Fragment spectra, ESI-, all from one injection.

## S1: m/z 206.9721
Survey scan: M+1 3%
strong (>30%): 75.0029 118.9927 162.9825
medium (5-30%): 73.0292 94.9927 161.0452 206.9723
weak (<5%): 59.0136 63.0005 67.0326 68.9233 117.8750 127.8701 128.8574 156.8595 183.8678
No confident match or formula. RT = 49 s Energy setting: 35.

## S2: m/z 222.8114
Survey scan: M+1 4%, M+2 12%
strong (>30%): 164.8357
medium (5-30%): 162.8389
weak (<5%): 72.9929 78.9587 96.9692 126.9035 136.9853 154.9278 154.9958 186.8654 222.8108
Reads as inorganic or metal-containing ion. Estimated probability 0.80. RT = 80 s Energy setting: 35.

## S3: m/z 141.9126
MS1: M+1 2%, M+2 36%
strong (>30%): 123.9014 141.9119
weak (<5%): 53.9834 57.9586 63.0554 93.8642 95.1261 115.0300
Reads as inorganic or metal-containing ion. Estimated probability 0.65. RT = 89 s Energy setting: 35.

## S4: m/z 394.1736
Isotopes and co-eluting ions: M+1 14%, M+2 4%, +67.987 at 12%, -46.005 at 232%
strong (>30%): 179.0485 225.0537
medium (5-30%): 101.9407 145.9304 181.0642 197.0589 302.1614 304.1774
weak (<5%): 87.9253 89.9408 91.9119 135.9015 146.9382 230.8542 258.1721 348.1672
No annotation. RT = 90 s Energy setting: 35.

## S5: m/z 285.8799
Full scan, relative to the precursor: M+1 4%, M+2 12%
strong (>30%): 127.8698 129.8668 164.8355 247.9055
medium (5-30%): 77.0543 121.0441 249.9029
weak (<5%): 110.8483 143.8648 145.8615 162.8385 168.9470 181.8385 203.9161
Reads as inorganic or metal-containing ion. Estimated probability 0.80. RT = 163 s Energy setting: 35.

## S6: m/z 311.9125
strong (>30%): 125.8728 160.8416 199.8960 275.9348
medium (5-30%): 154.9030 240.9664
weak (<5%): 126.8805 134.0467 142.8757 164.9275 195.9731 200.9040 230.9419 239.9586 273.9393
Reads as inorganic or metal-containing ion. Estimated probability 0.80. RT = 269 s Energy setting: 35.

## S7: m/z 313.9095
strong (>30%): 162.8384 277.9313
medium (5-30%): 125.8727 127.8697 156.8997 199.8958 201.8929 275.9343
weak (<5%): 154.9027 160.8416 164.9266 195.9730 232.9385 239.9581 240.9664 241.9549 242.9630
Reads as inorganic or metal-containing ion. Estimated probability 0.80. RT = 269 s Energy setting: 35.

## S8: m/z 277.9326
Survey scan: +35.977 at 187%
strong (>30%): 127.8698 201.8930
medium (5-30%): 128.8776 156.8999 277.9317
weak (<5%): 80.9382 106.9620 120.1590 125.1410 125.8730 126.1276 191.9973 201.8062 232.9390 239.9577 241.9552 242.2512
Reads as inorganic or metal-containing ion. Estimated probability 0.80. RT = 270 s Energy setting: 35.

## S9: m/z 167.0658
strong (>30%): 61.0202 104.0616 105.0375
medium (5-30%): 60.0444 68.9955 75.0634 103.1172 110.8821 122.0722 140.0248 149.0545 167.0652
Losses from the precursor: H2O to 149.0545. RT = 270 s Energy setting: 35.

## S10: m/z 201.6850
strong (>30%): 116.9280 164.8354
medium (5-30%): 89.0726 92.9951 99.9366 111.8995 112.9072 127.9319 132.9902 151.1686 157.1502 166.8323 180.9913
Reads as inorganic or metal-containing ion. Estimated probability 0.65. The spectrum may be mixed. RT = 343 s Energy setting: 35.

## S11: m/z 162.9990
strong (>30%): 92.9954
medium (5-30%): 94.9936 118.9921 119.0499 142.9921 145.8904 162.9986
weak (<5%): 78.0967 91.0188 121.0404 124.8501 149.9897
Tentative composition C4HF6-. Estimated probability 0.83. The spectrum may be mixed. RT = 348 s Energy setting: 35.
Assigned peaks: m/z 162.9986 C4HF6- (precursor); m/z 142.9921 C4F5-; m/z 118.9921 C2F5-; m/z 92.9954 C3F3-

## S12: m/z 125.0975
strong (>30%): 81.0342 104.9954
Composition C8H13O-; not identified further. Possibly formed in the source. The spectrum may be mixed. RT = 355 s Energy setting: 35.

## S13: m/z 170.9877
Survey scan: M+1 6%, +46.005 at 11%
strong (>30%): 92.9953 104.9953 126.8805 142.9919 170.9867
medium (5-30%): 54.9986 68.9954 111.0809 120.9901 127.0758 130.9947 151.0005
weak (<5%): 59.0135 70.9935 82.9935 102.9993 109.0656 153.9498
Tentative composition C5F5O-. Estimated probability 0.82. RT = 382 s Energy setting: 35.
Ranked candidates for C5HF5O [M-H]-: 3,4,4,5,5-pentafluorocyclopent-2-en-1-one, O=C1C=C(F)C(F)(F)C1(F)F, p=0.07; 2,3,4,5,6-pentafluoro-2H-pyran, FC1=C(F)C(F)=C(F)C(F)O1, p=0.04; O=C1C(F)=CC(F)(F)C1(F)F (in silico), p=0.04; something else, p=0.85
Assigned peaks: m/z 170.9867 C5F5O- (precursor); m/z 142.9919 C4F5-; m/z 120.9901 C4F3O-; m/z 104.9953 C4F3-; m/z 92.9953 C3F3-; m/z 68.9954 CF3-; m/z 54.9986 C3F-

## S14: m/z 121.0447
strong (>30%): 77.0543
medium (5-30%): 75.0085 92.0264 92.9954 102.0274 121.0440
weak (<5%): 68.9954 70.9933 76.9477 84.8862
Losses from the precursor: CO2 to 77.0543. RT = 409 s Energy setting: 35.

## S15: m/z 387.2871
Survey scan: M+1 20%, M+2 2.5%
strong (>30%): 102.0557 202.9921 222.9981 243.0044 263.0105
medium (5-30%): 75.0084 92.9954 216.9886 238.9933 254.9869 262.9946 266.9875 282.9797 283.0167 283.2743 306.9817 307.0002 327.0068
Tentative composition C20H39N2O5-. Some main peaks are unassigned, so the spectrum may be mixed. RT = 452 s Energy setting: 35.

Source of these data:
Sample origin: Homo sapiens
Instrument: Thermo Orbitrap Fusion Lumos Tribrid
Method: reversed-phase negative mode
Material: pre-infusion CD19 CAR-T cells
Clinical group: leukemia
Sample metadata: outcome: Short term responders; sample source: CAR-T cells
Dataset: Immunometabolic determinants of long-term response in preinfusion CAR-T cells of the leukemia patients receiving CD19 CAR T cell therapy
